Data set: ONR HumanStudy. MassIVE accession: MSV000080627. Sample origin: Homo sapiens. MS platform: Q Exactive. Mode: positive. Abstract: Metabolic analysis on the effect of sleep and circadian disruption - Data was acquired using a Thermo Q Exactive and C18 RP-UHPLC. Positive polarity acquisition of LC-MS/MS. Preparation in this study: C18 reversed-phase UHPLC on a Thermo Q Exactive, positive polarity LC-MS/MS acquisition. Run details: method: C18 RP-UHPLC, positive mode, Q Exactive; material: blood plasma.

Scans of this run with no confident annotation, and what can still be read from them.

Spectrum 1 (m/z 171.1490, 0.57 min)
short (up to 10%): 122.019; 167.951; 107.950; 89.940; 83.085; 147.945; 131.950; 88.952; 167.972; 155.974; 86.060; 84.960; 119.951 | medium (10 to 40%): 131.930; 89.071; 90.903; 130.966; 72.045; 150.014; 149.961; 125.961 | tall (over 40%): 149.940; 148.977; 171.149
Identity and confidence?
Composition C9H19N2O+; not identified further. This scan alone may not settle the call. Some main peaks are unassigned, so the spectrum may be mixed.

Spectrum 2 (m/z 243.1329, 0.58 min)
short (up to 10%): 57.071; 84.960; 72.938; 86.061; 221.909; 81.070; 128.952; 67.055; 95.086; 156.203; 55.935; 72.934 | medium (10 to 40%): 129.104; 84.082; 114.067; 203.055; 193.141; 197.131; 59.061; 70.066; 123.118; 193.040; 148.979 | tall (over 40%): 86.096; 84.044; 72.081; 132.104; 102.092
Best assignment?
Tentative composition C11H19N2O4+. Likely class: Carboxylic acids and derivatives. Confidence 0.56.
Assigned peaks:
  m/z 57.071 C4H9+ (C7H10N2O4 lost)
  m/z 59.061 C2H7N2+ (C9H12O4 lost)
  m/z 67.055 C5H7+ (C6H12N2O4 lost)
  m/z 70.066 C4H8N+ (C7H11NO4 lost)
  m/z 72.081 C4H10N+ (C7H9NO4 lost)
  m/z 81.070 C6H9+ (C5H10N2O4 lost)
  m/z 84.044 C4H6NO+ (C7H13NO3 lost)
  m/z 84.082 C5H10N+ (C6H9NO4 lost)
  m/z 86.061 C4H8NO+ (C7H11NO3 lost)
  m/z 86.096 C5H12N+ (C6H7NO4 lost)
  m/z 95.086 C7H11+ (C4H8N2O4 lost)
  m/z 102.092 C5H12NO+ (C6H7NO3 lost)

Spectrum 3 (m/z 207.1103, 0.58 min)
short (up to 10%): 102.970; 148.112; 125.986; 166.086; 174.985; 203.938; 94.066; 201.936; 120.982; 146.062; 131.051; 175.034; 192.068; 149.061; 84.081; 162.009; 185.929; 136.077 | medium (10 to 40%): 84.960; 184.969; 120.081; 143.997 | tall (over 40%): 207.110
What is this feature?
Tentative composition C9H16N2NaO2+. Another ion of the same compound would help confirm this.
